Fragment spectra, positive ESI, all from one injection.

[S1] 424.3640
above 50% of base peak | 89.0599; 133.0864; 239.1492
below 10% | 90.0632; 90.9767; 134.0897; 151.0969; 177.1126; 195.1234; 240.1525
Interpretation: [M+NH4]+ of C22H46O6; probably Laureth-5, CCCCCCCCCCCCOCCOCCOCCOCCOCCO or a near isomer. (p = 0.78). tR 6.9 min.
Chance of each structure for C22H46O6 [M+NH4]+: Laureth-5, CCCCCCCCCCCCOCCOCCOCCOCCOCCO: 0.49; CCCCCCCCCCC(C)OCCOCCOCCOCCOCCO: 0.17; CCCCCCCCCC(CC)OCCOCCOCCOCCOCCO: 0.09; CCCCCCCC(CCCC)OCCOCCOCCOCCOCCO: 0.04; other: 0.21

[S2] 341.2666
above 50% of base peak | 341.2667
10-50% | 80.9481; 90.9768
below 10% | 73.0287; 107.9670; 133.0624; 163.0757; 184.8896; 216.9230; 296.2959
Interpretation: The ion is C18H38NaO4+. Another ion of the same compound would help confirm this. tR 7.0 min.

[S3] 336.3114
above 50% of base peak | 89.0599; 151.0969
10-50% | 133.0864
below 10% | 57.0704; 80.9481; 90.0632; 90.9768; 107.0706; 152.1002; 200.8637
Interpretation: [M+NH4]+ of C18H38O4; probably Triethylene Glycol Monododecyl Ether, CCCCCCCCCCCCOCCOCCOCCO or a near isomer. (p = 0.78). tR 7.0 min.
Chance of each structure for C18H38O4 [M+NH4]+: Triethylene Glycol Monododecyl Ether, CCCCCCCCCCCCOCCOCCOCCO: 0.78; 2-[2-(2-dodecan-2-yloxyethoxy)ethoxy]ethanol, CCCCCCCCCCC(C)OCCOCCOCCO: 0.05; 2-[2-(2-dodecan-3-yloxyethoxy)ethoxy]ethanol, CCCCCCCCCC(CC)OCCOCCOCCO: 0.04; other: 0.13

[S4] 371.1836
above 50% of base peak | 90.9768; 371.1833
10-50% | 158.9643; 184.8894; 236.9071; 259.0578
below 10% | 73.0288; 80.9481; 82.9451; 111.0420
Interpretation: The ion is C20H28NaO5+. Another ion of the same compound would help confirm this. Much of the strong signal is not assigned to this ion. tR 7.0 min.

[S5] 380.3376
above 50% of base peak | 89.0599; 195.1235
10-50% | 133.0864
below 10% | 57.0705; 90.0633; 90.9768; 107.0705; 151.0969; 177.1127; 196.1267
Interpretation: Tentatively 3,6,9,12-Tetraoxatetracosan-1-ol, CCCCCCCCCCCCOCCOCCOCCOCCO or a related isomer (C20H42O5, [M+NH4]+). (p = 0.69). tR 7.0 min.
Chance of each structure for C20H42O5 [M+NH4]+: 3,6,9,12-Tetraoxatetracosan-1-ol, CCCCCCCCCCCCOCCOCCOCCOCCO: 0.69; 2-[2-[2-(2-dodecan-2-yloxyethoxy)ethoxy]ethoxy]ethanol, CCCCCCCCCCC(C)OCCOCCOCCOCCO: 0.09; 2-[2-[2-(2-dodecan-3-yloxyethoxy)ethoxy]ethoxy]ethanol, CCCCCCCCCC(CC)OCCOCCOCCOCCO: 0.06; other: 0.16

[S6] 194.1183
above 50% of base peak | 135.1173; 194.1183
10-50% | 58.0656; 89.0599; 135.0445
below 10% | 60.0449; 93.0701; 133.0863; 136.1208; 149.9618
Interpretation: Mass differences fit C3H9N to 135.0445. Ion formula probably C11H16NO2+. (p = 0.80). tR 7.0 min.
Chance of each structure: (3-carboxyphenyl)methyl-trimethylazanium, C[N+](C)(C)Cc1cccc(C(=O)O)c1 as [M]+: 0.30; (4-carboxyphenyl)methyl-trimethylazanium, C[N+](C)(C)Cc1ccc(C(=O)O)cc1 as [M]+: 0.17; 1,3-Benzodioxolylbutanamine, CCC(N)Cc1ccc2c(c1)OCO2 as [M+H]+: 0.07; other: 0.46

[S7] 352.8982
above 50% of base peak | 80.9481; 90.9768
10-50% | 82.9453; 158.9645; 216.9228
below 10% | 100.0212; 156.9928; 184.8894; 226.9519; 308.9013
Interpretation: Reads as inorganic or metal-containing ion. (p = 0.80). tR 7.0 min.

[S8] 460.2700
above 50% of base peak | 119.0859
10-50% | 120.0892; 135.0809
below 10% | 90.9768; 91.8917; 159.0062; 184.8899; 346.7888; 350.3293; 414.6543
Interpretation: Fragments with one fitting formula: 135.0809 C9H11O+, 119.0859 C9H11+. tR 7.0 min.

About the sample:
Mass spectrometer: Q Exactive
Run type: blank
Study: Nicotine Feeding Response Metabolomics
